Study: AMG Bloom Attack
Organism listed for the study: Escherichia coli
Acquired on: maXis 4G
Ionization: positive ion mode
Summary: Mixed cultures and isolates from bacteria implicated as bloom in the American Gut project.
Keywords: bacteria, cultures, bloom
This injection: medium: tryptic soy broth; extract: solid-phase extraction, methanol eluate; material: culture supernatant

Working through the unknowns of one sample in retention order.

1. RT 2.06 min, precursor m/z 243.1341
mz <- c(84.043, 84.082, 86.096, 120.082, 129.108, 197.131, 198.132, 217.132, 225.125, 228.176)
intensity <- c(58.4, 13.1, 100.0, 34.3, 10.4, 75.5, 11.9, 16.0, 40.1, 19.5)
ion <- c("C4H6NO+", NA, "C5H12N+", "C8H10N+", NA, NA, NA, NA, NA, NA)
Interpretation: Likely formula C11H18N2O4 ([M+H]+, ion C11H19N2O4+). A better scan would help confirm this. Estimated probability 0.78.
Structure candidates for C11H18N2O4 [M+H]+, most likely first: Pyroglutamylleucine, CC(C)CC(NC(=O)C1CCC(=O)N1)C(=O)O 0.16 | PyroglutamylIsoleucine, CCC(C)C(NC(=O)C1CCC(=O)N1)C(=O)O 0.06 | none of these 0.78

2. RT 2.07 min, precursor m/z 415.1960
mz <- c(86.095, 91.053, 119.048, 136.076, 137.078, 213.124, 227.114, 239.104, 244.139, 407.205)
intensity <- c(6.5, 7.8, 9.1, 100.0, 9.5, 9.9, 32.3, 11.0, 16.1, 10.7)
ion <- c("C5H12N+", NA, "C8H7O+", "C8H10NO+", NA, NA, NA, NA, NA, NA)
Interpretation: Likely formula C19H28N4O5 ([M+Na]+, ion C19H28N4NaO5+). Another ion of the same compound would help confirm this. Estimated probability 0.71.

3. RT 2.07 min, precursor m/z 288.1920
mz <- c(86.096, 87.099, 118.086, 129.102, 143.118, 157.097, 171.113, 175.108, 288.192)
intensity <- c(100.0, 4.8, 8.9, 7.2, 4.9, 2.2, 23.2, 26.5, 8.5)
ion <- c("C5H12N+", NA, "C5H12NO2+", "C6H13N2O+", "C7H15N2O+", NA, "C8H15N2O2+", "C7H15N2O3+", "C13H26N3O4+ precursor")
Interpretation: Tentatively Ile-Gly-Val, CCC(C)C(N)C(=O)NCC(=O)NC(C(=O)O)C(C)C or a related isomer (C13H25N3O4, [M+H]+). Estimated probability 0.56.
Structure candidates for C13H25N3O4 [M+H]+, most likely first: Ile-Gly-Val, CCC(C)C(N)C(=O)NCC(=O)NC(C(=O)O)C(C)C 0.56 | Leu-Gly-Val, CC(C)CC(N)C(=O)NCC(=O)NC(C(=O)O)C(C)C 0.06 | none of these 0.38

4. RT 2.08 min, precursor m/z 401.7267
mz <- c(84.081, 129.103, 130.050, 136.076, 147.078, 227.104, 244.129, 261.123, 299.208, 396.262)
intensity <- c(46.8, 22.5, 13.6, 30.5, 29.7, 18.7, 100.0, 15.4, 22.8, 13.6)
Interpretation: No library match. No formula scored well. Low-mass fragments fit 84.081 C5H10N+. Commonly read as 84.081 (lysine or pipecolate immonium), though other structures fit.

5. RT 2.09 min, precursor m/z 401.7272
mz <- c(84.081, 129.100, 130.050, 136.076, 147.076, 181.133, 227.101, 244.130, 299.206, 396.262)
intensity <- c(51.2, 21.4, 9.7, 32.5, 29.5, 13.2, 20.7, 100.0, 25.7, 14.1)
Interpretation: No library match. No formula scored well. Low-mass fragments fit 84.081 C5H10N+. Commonly read as 84.081 (lysine or pipecolate immonium), though other structures fit.

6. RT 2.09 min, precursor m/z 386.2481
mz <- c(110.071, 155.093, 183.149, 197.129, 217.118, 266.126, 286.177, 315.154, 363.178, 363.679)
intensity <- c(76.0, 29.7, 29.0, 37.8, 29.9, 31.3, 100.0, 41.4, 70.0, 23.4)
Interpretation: Likely formula C18H32N4O5 ([M+H]+, ion C18H33N4O5+). What was isolated is the M+1 isotope of that ion. Estimated probability 0.76.

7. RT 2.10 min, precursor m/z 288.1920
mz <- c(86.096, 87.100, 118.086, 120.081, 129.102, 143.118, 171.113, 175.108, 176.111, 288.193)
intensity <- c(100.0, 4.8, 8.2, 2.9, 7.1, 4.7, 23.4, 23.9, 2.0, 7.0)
ion <- c("C5H12N+", NA, "C5H12NO2+", NA, "C6H13N2O+", "C7H15N2O+", "C8H15N2O2+", "C7H15N2O3+", NA, "C13H26N3O4+ precursor")
Interpretation: Tentatively Ile-Gly-Val, CCC(C)C(N)C(=O)NCC(=O)NC(C(=O)O)C(C)C or a related isomer (C13H25N3O4, [M+H]+). Class: Polypeptides. Estimated probability 0.56.
Structure candidates for C13H25N3O4 [M+H]+, most likely first: Ile-Gly-Val, CCC(C)C(N)C(=O)NCC(=O)NC(C(=O)O)C(C)C 0.56 | Leu-Gly-Val, CC(C)CC(N)C(=O)NCC(=O)NC(C(=O)O)C(C)C 0.06 | none of these 0.38

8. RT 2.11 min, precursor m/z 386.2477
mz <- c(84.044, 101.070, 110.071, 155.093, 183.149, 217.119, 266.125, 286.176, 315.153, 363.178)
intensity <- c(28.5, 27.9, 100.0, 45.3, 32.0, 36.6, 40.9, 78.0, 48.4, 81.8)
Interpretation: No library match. No formula scored well. Low-mass fragments fit 101.070 C4H9N2O+.

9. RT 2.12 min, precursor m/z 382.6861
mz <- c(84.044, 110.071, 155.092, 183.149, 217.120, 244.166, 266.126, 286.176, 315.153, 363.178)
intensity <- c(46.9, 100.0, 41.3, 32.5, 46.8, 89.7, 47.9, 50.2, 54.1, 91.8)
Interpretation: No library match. No formula scored well.

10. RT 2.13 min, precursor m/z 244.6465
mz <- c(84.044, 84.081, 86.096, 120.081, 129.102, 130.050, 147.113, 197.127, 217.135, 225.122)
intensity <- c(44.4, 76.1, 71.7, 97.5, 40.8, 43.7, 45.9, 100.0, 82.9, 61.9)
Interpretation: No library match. No formula scored well.

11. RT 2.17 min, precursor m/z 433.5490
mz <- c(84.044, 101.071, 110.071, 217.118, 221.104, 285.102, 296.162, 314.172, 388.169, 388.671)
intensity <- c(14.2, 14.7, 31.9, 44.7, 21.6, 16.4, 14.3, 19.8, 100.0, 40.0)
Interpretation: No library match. No formula scored well. Low-mass fragments fit 101.071 C4H9N2O+.

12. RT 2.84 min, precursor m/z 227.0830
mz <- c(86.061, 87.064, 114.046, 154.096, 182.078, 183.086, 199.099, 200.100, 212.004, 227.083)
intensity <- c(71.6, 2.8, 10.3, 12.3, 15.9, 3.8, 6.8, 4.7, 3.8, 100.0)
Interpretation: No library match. Formula candidates: C13H11N2O2+, score 0.41. Low-mass fragments fit 86.061 C4H8NO+.

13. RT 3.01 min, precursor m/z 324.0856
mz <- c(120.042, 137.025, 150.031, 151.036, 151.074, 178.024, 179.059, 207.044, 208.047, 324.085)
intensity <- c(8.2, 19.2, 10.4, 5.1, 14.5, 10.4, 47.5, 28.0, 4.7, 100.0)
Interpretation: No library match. Formula candidates: C10H18N3O7S+, score 0.10.

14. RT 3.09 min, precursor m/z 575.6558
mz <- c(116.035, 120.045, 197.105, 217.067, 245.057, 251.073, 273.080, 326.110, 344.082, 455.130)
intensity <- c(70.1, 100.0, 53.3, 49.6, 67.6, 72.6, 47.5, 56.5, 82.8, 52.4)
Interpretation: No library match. No formula scored well.

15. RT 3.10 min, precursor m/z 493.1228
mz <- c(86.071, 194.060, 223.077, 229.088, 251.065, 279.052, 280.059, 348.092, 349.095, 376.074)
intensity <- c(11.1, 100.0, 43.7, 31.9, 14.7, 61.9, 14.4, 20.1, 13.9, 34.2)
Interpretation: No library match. No formula scored well.

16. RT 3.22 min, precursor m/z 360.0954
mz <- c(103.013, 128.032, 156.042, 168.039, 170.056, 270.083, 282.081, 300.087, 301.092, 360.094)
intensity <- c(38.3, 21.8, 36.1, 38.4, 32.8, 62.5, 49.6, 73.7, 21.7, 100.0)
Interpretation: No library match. No formula scored well.

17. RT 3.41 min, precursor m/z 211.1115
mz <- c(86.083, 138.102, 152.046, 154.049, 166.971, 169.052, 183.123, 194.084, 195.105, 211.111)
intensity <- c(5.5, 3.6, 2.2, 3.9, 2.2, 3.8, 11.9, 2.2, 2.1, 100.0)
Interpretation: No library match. No formula scored well. Mass differences fit NH3 to 194.084.

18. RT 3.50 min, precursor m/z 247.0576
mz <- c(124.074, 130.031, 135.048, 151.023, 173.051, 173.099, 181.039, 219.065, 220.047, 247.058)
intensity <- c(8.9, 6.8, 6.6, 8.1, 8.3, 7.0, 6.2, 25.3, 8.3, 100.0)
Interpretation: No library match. No formula scored well. Mass differences fit HCN to 220.047.

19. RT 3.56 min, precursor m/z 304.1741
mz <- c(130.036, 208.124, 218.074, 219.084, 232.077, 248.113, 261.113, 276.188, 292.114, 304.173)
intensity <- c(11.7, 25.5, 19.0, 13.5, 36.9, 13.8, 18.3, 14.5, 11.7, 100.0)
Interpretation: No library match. No formula scored well. Mass differences fit C4H8 to 248.113.

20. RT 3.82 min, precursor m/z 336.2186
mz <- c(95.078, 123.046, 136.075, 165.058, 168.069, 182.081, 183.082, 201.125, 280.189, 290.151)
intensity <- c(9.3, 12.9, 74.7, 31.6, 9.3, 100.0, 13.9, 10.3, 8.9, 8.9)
ion <- c(NA, NA, "C8H10NO+", NA, NA, "C9H12NO3+", NA, "C14H17O+", "C16H26NO3+ (C3H4O lost)", NA)
Interpretation: [M+H]+ of C19H29NO4; probably C10:0 N-Acyl Tyrosine, CCCCCCCCCC(=O)NC(Cc1ccc(O)cc1)C(=O)O or a near isomer. Class: Carboxylic acids and derivatives. Estimated probability 0.75.
Structure candidates for C19H29NO4 [M+H]+, most likely first: C10:0 N-Acyl Tyrosine, CCCCCCCCCC(=O)NC(Cc1ccc(O)cc1)C(=O)O 0.43 | none of these 0.57

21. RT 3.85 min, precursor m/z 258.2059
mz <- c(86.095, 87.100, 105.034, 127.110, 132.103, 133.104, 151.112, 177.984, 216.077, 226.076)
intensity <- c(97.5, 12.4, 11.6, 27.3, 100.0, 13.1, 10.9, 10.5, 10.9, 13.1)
ion <- c("C5H12N+", NA, "C7H5O+", "C8H15O+", "C6H14NO2+", NA, NA, NA, NA, NA)
Interpretation: Likely formula C14H27NO3 ([M+H]+, ion C14H28NO3+). A better scan would help confirm this. Estimated probability 0.87.

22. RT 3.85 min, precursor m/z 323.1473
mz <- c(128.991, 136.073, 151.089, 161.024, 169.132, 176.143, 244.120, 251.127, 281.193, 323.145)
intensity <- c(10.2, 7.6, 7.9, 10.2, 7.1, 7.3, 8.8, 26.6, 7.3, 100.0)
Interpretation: Best ion formula, uncertain: C15H24NaO6+. Another ion of the same compound would help confirm this.

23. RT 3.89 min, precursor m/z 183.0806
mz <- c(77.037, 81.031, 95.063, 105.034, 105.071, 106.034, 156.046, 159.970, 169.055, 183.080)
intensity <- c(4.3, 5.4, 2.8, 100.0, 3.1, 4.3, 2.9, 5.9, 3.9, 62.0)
ion <- c("C6H5+", NA, NA, "C7H5O+ (C6H6 lost)", NA, NA, NA, NA, NA, "C13H11O+ precursor")
Interpretation: [M+H]+ of C13H10O; best candidate, uncertain: Benzophenone, O=C(c1ccccc1)c1ccccc1. A better scan would help confirm this. Estimated probability 0.53.
Structure candidates for C13H10O [M+H]+, most likely first: Benzophenone, O=C(c1ccccc1)c1ccccc1 0.53 | none of these 0.47

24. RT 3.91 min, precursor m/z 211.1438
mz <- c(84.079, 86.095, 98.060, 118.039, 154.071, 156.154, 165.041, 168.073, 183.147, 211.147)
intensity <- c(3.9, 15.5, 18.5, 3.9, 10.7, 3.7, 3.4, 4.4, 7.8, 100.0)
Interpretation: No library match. No formula scored well. Mass differences fit CO to 183.147. Low-mass fragments fit 86.095 C5H12N+. Commonly read as 86.095 (leucine or isoleucine immonium), though other structures fit.

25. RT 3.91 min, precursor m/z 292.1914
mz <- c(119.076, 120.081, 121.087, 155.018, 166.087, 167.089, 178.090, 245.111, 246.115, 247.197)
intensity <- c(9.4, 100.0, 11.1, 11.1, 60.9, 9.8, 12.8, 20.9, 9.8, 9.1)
ion <- c(NA, "C8H10N+", NA, NA, "C9H12NO2+", NA, NA, NA, NA, NA)
Interpretation: Tentatively Phe-C8:0, CCCCCCCC(=O)NC(Cc1ccccc1)C(=O)O or a related isomer (C17H25NO3, [M+H]+). A better scan would help confirm this. Estimated probability 0.54.
Structure candidates for C17H25NO3 [M+H]+, most likely first: Phe-C8:0, CCCCCCCC(=O)NC(Cc1ccccc1)C(=O)O 0.27 | none of these 0.73

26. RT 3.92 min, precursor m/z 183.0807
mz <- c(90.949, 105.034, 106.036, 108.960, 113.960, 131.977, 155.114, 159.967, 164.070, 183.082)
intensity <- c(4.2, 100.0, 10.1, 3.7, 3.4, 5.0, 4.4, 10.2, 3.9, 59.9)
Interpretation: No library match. Formula candidates: C13H11O+, score 0.45. Mass differences fit C6H6 to 105.034.

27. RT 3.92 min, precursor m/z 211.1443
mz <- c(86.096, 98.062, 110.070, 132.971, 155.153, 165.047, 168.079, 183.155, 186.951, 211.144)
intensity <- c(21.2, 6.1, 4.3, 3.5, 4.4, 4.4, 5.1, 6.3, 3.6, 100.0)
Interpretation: Likely formula C11H18N2O2 ([M+H]+, ion C11H19N2O2+).

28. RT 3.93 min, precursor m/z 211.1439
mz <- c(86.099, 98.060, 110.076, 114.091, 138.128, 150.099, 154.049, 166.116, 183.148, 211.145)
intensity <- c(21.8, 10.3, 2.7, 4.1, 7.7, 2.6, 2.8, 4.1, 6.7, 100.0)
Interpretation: Ion formula C11H19N2O2+; adduct and structure open.

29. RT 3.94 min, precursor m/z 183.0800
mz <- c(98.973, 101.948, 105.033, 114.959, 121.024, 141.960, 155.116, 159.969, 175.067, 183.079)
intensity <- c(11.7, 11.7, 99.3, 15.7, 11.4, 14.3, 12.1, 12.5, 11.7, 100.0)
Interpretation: Ion formula C13H11O+; adduct and structure open. A better scan would help confirm this.

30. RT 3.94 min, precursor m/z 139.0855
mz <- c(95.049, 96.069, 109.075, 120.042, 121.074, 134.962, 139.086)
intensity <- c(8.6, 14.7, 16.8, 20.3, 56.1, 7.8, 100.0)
ion <- c("C6H7O+ (CH4N2 lost)", NA, "C6H9N2+ (CH2O lost)", NA, "C7H9N2+ (H2O lost)", NA, "C7H11N2O+ precursor")
Interpretation: Best ion formula, uncertain: C7H11N2O+. Estimated probability 0.82.

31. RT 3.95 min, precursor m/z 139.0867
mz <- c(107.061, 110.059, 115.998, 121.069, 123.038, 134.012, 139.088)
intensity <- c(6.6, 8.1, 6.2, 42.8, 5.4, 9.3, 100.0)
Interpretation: Best ion formula, uncertain: C7H11N2O+. A better scan would help confirm this.

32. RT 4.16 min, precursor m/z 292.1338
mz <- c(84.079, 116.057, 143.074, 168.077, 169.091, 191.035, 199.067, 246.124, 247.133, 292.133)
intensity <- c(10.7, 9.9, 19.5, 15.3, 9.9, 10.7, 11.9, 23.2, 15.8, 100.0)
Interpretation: Best ion formula, uncertain: C19H18NO2+. A better scan would help confirm this.

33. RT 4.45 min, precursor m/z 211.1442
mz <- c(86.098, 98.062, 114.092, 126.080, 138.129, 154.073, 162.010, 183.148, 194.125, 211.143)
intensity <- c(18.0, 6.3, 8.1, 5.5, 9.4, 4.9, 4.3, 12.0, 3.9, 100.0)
ion <- c("C5H12N+", NA, "C6H12NO+ (C5H7NO lost)", NA, "C9H16N+ (C2H3NO2 lost)", NA, NA, "C10H19N2O+ (CO lost)", NA, "C11H19N2O2+ precursor")
Interpretation: Tentatively Cyclo(proline-leucine), CC(C)CC1NC(=O)C2CCCN2C1=O or a related isomer (C11H18N2O2, [M+H]+). Class: Carboxylic acids and derivatives. Estimated probability 0.57.
Structure candidates for C11H18N2O2 [M+H]+, most likely first: Cyclo(proline-leucine), CC(C)CC1NC(=O)C2CCCN2C1=O 0.57 | CCCCC1NC(=O)C2CCCN2C1=O 0.04 | none of these 0.39

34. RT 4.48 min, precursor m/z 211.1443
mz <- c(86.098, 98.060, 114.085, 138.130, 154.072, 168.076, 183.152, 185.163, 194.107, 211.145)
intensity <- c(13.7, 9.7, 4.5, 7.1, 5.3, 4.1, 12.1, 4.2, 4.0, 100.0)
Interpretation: Likely formula C11H18N2O2 ([M+H]+, ion C11H19N2O2+).
